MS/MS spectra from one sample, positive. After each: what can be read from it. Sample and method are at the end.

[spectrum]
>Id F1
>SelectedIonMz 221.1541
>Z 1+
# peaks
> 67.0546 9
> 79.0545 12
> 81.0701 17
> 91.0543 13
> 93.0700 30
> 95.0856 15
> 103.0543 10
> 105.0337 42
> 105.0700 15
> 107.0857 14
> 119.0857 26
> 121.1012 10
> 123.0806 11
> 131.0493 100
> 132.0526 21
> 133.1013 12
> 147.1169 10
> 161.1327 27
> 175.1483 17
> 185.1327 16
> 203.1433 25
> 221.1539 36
Ion formula C14H21O2+; adduct and structure open. Estimated probability 1.00. RT = 2.9 min

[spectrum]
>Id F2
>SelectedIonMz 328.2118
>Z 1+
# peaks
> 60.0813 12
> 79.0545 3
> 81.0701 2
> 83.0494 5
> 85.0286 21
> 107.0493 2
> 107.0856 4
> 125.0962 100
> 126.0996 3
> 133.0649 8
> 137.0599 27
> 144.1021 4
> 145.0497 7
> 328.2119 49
Tentative composition C17H30NO5+. Estimated probability 0.66. RT = 3.0 min

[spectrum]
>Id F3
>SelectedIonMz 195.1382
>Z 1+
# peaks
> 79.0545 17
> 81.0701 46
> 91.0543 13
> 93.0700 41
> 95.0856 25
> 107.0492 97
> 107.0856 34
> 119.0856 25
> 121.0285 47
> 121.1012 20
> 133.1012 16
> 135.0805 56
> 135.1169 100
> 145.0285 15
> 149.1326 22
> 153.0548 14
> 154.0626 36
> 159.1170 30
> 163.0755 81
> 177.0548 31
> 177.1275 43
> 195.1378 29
C12H19O2+; most likely C12H18O2 as [M+H]+. No structure assigned. Estimated probability 0.76. RT = 3.0 min

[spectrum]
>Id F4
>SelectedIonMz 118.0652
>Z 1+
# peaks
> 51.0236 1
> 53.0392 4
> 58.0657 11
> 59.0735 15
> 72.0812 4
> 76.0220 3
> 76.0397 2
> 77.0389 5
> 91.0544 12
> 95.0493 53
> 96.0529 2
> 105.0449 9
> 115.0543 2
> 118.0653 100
Ion formula C8H8N+; adduct and structure open. RT = 3.0 min

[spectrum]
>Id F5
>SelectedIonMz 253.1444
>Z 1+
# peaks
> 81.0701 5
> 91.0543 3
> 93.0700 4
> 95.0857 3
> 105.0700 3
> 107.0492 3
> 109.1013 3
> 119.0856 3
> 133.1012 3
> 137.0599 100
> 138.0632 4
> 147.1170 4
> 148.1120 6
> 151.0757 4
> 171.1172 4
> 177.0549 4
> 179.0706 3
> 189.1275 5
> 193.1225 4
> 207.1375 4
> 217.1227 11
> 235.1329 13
C14H21O4+; most likely C14H20O4 as [M+H]+. No structure assigned. Estimated probability 0.86. RT = 3.1 min

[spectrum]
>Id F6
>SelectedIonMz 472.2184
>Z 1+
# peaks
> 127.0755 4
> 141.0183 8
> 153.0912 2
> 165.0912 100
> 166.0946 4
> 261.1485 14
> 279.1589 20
Likely alpha-CEHC glucuronide, Cc1c(C)c2c(c(C)c1OC1OC(C(=O)O)C(O)C(O)C1O)CCC(C)(CCC(=O)O)O2 or a close isomer (C22H30O10, [M+NH4]+). Class: Organooxygen compounds. Estimated probability 0.86. RT = 3.1 min.
Structure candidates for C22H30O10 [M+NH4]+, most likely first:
alpha-CEHC glucuronide, Cc1c(C)c2c(c(C)c1OC1OC(C(=O)O)C(O)C(O)C1O)CCC(C)(CCC(=O)O)O2 36%
none of these 64%

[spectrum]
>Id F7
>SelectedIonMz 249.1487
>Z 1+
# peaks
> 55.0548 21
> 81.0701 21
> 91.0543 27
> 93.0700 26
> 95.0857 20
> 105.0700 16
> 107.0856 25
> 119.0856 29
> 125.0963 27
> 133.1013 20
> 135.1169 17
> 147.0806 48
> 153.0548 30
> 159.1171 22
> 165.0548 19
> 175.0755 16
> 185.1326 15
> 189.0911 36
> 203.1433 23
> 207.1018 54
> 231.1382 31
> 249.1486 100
C15H21O3+; most likely C15H20O3 as [M+H]+. No structure assigned. Estimated probability 0.82. RT = 3.1 min

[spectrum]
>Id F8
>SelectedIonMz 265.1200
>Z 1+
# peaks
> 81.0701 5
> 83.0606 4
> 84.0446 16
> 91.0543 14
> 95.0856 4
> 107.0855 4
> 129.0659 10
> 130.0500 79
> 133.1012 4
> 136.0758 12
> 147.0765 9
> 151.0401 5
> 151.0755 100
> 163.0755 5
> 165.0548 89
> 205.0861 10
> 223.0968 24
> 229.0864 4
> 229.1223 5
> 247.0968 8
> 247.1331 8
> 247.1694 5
Tentative composition C13H17N2O4+. Estimated probability 0.70. RT = 3.1 min

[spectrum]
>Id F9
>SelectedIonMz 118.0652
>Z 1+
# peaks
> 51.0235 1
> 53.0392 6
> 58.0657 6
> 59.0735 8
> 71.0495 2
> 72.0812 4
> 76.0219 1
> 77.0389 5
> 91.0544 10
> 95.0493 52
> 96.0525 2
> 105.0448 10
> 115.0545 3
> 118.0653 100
Ion formula C8H8N+; adduct and structure open. RT = 3.2 min

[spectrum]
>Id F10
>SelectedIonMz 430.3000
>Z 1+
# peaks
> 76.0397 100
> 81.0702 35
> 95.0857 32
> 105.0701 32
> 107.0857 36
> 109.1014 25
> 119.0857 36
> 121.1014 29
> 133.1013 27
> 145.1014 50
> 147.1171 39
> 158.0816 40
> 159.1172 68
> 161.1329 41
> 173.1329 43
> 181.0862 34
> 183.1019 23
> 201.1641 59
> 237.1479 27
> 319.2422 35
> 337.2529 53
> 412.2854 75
Low-mass fragments fit 159.1172 C12H15+, 145.1014 C11H13+, 76.0397 C2H6NO2+. RT = 3.4 min

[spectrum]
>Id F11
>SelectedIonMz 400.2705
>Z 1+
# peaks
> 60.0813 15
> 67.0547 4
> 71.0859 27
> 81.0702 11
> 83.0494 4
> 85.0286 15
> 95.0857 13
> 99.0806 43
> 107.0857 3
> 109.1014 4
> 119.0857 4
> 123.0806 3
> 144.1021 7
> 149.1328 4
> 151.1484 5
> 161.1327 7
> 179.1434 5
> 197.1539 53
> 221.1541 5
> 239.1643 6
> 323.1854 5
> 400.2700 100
A weak lead: CAR 14:2;O2, C21H37NO6, [M+H]+. Estimated probability 0.51. RT = 3.4 min

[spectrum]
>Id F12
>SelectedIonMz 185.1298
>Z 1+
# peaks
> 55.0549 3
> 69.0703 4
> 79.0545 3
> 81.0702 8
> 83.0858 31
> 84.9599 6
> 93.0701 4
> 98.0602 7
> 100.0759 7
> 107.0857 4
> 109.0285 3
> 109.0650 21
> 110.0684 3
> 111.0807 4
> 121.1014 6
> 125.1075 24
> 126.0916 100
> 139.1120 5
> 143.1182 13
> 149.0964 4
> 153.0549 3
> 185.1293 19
C9H17N2O2+; most likely C9H16N2O2 as [M+H]+. No structure assigned. Estimated probability 0.81. RT = 3.5 min.
Structure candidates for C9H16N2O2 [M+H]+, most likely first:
N-[3-(2-oxopyrrolidin-1-yl)propyl]acetamide, CC(=O)NCCCN1CCCC1=O 35%
none of these 65%

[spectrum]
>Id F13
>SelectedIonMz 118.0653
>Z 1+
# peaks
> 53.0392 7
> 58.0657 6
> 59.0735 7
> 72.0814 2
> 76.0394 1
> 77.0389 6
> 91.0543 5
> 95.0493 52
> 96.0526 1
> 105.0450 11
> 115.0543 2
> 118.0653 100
Ion formula C8H8N+; adduct and structure open. RT = 3.6 min

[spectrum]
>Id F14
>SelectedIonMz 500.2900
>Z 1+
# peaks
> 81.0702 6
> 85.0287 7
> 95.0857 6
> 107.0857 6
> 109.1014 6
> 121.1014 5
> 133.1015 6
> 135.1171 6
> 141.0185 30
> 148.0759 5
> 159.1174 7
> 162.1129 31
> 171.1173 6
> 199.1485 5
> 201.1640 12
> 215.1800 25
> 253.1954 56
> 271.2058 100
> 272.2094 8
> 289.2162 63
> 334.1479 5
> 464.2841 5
Low-mass fragments fit 162.1129 C7H16NO3+, 159.1174 C12H15+, 85.0287 C4H5O2+. RT = 3.6 min

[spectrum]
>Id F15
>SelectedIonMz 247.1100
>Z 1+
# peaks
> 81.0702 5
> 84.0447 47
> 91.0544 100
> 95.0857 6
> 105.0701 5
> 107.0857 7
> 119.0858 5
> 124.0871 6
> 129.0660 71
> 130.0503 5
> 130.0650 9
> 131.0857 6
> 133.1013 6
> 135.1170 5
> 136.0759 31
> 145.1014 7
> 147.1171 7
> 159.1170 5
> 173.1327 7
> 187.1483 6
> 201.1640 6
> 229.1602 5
Low-mass fragments fit 129.0660 C5H9N2O2+, 91.0544 C7H7+, 84.0447 C4H6NO+. RT = 3.7 min

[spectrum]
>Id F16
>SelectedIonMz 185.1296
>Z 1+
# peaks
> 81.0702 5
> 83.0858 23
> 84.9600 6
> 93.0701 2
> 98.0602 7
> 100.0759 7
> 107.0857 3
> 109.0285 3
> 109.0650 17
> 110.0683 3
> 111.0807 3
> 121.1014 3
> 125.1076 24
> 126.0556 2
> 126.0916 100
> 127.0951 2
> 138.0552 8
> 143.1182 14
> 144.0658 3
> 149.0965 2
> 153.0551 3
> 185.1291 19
C9H17N2O2+; most likely C9H16N2O2 as [M+H]+. No structure assigned. Estimated probability 0.80. RT = 3.7 min.
Structure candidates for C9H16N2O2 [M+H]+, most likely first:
N-[3-(2-oxopyrrolidin-1-yl)propyl]acetamide, CC(=O)NCCCN1CCCC1=O 35%
none of these 65%

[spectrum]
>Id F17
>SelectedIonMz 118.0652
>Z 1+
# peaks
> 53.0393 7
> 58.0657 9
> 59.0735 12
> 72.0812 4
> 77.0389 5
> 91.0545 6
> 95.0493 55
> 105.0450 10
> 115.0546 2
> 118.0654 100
Ion formula C8H8N+; adduct and structure open. RT = 3.8 min

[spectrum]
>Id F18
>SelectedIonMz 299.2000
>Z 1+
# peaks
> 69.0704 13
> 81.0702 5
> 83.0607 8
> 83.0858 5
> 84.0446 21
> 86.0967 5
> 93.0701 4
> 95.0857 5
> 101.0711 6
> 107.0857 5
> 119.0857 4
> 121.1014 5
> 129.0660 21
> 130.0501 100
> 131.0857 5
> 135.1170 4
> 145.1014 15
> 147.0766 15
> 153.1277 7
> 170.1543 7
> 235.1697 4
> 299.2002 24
Low-mass fragments fit 145.1014 C11H13+, 84.0446 C4H6NO+, 69.0704 C5H9+. RT = 3.8 min

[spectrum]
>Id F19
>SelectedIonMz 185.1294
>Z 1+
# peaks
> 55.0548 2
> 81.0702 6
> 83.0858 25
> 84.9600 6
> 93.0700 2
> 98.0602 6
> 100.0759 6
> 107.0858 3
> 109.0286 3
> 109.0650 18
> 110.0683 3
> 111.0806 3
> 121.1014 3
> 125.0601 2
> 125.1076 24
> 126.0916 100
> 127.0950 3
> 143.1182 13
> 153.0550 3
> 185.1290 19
C9H17N2O2+; most likely C9H16N2O2 as [M+H]+. No structure assigned. Estimated probability 0.81. RT = 3.9 min.
Structure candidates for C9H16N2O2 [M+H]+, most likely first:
N-[3-(2-oxopyrrolidin-1-yl)propyl]acetamide, CC(=O)NCCCN1CCCC1=O 36%
none of these 64%

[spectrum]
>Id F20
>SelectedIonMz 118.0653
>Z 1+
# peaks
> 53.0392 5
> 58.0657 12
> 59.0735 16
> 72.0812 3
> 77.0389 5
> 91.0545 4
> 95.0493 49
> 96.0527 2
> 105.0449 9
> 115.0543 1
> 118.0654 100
Tentative composition C8H8N+. RT = 3.9 min

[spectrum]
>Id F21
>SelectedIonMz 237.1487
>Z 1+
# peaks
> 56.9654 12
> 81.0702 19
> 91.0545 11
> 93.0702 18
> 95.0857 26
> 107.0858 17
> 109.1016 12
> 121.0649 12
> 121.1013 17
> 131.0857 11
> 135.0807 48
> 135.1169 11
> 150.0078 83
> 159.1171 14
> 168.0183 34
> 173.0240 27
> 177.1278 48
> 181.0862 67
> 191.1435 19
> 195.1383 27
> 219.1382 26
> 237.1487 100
Ion formula C14H21O3+; adduct and structure open. Estimated probability 1.00. RT = 4.0 min

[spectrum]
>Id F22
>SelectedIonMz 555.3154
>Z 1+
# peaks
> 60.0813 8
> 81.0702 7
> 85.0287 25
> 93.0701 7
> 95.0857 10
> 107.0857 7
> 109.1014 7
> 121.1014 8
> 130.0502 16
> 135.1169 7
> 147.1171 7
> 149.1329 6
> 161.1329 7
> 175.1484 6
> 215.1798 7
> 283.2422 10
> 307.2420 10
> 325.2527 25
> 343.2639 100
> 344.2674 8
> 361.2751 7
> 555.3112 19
Tentatively CC(CC(=O)O)C1CCC2C3C(O)CC4CC(OC5OC(C(=O)O)C(O)C(O)C5O)CCC4(C)C3CCC12C or a related isomer (C29H46O10, [M+H]+). This scan alone may not settle the call. Estimated probability 0.67. RT = 4.1 min.
Structure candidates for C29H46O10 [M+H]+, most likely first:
CC(CC(=O)O)C1CCC2C3C(O)CC4CC(OC5OC(C(=O)O)C(O)C(O)C5O)CCC4(C)C3CCC12C 32%
CC(CC(=O)OC1OC(C(=O)O)C(O)C(O)C1O)C1CCC2C3C(O)CC4CC(O)CCC4(C)C3CCC12C 4%
CC(CC(=O)O)C1CCC2C3CCC4CC(OC5OC(C(=O)O)C(O)C(O)C5O)CCC4(C)C3CC(O)C12C (in silico) 4%
none of these 60%

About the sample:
Organism: Homo sapiens
Instrument: Q Exactive
Preparation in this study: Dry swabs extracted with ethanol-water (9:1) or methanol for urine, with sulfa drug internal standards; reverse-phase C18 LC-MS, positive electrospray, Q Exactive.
This injection: material: urine; extract: methanol; clinical group: healthy; method: C18 positive ESI, Q Exactive
Study: Amerindians UrbanizationGradient
Accession: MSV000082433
